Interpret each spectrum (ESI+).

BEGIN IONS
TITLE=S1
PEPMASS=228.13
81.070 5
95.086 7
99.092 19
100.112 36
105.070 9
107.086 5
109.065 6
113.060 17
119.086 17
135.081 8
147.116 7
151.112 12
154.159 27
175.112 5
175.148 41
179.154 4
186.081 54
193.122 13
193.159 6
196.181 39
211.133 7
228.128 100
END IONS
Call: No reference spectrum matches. No formula scored well. By mass alone: 154.159 C10H20N+, 151.112 C10H15O+, 100.112 C6H14N+, 99.092 C5H11N2+. RT = 382 s

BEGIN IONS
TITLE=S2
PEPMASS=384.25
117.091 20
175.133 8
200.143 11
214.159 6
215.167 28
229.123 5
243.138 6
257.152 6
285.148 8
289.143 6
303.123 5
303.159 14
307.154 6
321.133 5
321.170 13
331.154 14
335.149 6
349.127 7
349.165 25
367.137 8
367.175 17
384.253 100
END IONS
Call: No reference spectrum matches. No formula scored well. By mass alone: 117.091 C6H13O2+. RT = 383 s

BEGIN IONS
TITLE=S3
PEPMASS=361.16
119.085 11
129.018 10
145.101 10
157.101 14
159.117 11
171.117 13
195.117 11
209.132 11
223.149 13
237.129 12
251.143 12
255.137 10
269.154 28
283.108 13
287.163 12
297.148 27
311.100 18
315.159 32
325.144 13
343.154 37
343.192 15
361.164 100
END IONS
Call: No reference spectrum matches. No formula scored well. By mass alone: 171.117 C13H15+, 159.117 C12H15+, 157.101 C12H13+, 145.101 C11H13+, 119.085 C9H11+. RT = 385 s

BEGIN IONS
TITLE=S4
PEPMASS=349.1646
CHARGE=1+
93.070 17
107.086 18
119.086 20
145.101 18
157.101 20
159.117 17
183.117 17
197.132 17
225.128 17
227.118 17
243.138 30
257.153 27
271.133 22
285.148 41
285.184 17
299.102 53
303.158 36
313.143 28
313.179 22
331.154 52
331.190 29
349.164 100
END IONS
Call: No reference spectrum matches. No formula scored well. By mass alone: 159.117 C12H15+, 157.101 C12H13+, 145.101 C11H13+, 119.086 C9H11+, 107.086 C8H11+, 93.070 C7H9+. RT = 386 s

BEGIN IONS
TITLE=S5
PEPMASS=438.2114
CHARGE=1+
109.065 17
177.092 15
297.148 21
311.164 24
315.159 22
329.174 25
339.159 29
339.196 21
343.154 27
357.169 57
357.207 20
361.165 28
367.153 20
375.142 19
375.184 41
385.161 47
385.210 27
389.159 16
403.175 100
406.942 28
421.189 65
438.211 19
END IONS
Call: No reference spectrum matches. No formula scored well. RT = 388 s

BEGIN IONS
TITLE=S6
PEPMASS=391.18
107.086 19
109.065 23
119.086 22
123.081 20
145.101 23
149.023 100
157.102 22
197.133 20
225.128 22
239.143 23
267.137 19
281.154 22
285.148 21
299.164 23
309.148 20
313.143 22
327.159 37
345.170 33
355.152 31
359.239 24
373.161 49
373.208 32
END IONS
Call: Probably not a sample metabolite as such: calcium adduct ion, CaC17H34NO4Cl+. RT = 388 s

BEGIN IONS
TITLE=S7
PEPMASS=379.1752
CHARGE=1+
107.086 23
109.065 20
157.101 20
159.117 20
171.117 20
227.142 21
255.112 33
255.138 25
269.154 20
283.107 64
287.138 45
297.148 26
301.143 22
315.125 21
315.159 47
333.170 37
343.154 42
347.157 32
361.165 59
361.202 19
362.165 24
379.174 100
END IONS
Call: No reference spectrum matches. No formula scored well. By mass alone: 171.117 C13H15+, 159.117 C12H15+, 157.101 C12H13+, 109.065 C7H9O+, 107.086 C8H11+. RT = 389 s

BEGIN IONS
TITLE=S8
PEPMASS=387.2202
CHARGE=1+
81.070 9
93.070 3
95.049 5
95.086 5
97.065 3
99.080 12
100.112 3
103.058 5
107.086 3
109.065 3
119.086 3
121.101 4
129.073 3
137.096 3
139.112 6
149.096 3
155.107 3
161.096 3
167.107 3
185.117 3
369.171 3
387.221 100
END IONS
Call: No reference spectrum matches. No formula scored well. By mass alone: 149.096 C10H13O+, 139.112 C9H15O+, 137.096 C9H13O+, 121.101 C9H13+, 119.086 C9H11+, 109.065 C7H9O+, 107.086 C8H11+, 100.112 C6H14N+, 99.080 C6H11O+, 97.065 C6H9O+, 95.086 C7H11+, 95.049 C6H7O+, 93.070 C7H9+, 81.070 C6H9+. RT = 389 s

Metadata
Source given for the study: environmental samples
Mass spectrometer: Q Exactive
Run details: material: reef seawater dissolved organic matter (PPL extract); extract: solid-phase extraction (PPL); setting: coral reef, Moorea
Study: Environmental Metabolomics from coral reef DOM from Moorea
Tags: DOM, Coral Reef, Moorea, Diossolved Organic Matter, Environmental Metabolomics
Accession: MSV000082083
